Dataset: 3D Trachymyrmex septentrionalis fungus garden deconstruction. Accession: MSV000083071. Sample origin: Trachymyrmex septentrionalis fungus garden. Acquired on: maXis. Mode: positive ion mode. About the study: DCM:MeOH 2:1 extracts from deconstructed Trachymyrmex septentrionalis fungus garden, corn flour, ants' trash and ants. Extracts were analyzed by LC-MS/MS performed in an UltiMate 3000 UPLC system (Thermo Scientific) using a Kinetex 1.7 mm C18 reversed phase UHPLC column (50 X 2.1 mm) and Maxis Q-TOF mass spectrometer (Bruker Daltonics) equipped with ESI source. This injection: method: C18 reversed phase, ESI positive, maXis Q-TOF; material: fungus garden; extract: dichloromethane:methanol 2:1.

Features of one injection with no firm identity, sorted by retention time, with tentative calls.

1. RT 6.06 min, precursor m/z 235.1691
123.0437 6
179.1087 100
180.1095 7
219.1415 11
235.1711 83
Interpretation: The ion is C15H23O2+. A better scan would help confirm this. Much of the strong signal is not assigned to this ion.

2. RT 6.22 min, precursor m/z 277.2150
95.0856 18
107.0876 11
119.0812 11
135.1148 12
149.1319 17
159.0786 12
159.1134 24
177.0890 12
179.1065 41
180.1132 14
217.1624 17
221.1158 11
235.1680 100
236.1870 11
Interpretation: Mass differences fit C3H6 to 235.1680. Ion formula probably C18H29O2+. A better scan would help confirm this.

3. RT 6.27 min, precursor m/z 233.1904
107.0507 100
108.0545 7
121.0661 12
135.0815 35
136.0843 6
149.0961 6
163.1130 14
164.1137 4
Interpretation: Ion formula probably C16H25O+. This spectrum alone may not be enough to confirm it. Much of the strong signal is not assigned to this ion.

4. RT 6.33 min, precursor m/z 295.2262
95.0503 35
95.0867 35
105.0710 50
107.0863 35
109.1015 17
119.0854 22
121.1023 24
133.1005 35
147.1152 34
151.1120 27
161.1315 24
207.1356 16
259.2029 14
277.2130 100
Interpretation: Ion formula probably C18H31O3+. Confidence 0.80.

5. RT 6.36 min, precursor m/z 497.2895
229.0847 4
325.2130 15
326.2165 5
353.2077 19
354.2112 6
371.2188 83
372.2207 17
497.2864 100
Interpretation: Ion formula probably C28H42NaO6+. A better scan would help confirm this. Confidence 0.69.

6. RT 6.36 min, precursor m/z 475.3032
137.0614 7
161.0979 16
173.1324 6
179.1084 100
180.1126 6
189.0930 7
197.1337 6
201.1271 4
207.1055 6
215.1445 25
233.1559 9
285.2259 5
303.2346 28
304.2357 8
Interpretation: Main product ions: 303.2346 C20H31O2+, 233.1559 C15H21O2+, 215.1445 C15H19O+, 179.1084 C11H15O2+. Ion formula probably C28H43O6+. Confidence 0.80.

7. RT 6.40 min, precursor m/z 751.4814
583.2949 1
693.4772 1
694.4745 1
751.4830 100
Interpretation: Likely formula C36H72O14 ([M+Na]+, ion C36H72NaO14+). A better scan would help confirm this. Confidence 0.72.
Chance of each structure for C36H72O14 [M+Na]+: CCCCCCCCCCCCOCCOCCOCCOCCOCCOCCOCCOCCOCCOCCOCCOCC(=O)O, p=0.36 | other, p=0.64

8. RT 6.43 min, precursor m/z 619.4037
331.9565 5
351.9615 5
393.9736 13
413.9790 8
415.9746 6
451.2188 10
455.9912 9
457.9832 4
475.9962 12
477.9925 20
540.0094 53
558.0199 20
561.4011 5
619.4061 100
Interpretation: Ion formula probably C30H60NaO11+. Much of the strong signal is not assigned to this ion.

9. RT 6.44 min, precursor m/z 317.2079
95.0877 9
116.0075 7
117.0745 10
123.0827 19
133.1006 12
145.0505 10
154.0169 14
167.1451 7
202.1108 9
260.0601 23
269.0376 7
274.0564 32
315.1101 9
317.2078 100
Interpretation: Ion formula probably C18H30NaO3+. This ion alone may not settle the call.

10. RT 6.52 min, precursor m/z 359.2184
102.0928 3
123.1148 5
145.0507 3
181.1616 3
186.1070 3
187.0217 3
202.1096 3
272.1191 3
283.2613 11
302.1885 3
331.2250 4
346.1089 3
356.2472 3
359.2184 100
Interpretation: Mass differences fit CO to 331.2250. By mass alone: 102.0928 C5H12NO+.

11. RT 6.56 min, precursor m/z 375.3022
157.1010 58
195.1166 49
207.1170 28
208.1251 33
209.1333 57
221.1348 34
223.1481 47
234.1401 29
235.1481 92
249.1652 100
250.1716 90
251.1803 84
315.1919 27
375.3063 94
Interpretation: By mass alone: 157.1010 C12H13+. Formula candidates: C28H39+, score 0.40.

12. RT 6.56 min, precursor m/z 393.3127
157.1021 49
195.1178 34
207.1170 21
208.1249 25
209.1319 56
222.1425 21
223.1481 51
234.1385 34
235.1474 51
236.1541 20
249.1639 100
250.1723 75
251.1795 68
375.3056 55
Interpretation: Mass differences fit H2O to 375.3056. Ion formula probably C28H41O+. Confidence 0.86.

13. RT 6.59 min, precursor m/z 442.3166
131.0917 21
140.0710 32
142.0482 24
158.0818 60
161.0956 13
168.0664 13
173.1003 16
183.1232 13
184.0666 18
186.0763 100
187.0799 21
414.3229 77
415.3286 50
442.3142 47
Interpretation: Mass differences fit CO to 414.3229. Ion formula probably C24H44NO6+. Confidence 0.60.

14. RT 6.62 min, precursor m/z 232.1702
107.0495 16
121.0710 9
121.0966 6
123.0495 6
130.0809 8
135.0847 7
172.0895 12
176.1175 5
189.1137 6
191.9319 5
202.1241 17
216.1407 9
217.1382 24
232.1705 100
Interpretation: The ion is C15H22NO+. A better scan would help confirm this.

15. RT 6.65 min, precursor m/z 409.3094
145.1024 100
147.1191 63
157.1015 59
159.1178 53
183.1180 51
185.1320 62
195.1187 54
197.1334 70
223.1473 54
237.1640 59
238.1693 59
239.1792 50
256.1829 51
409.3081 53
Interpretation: By mass alone: 159.1178 C12H15+, 157.1015 C12H13+, 145.1024 C11H13+.
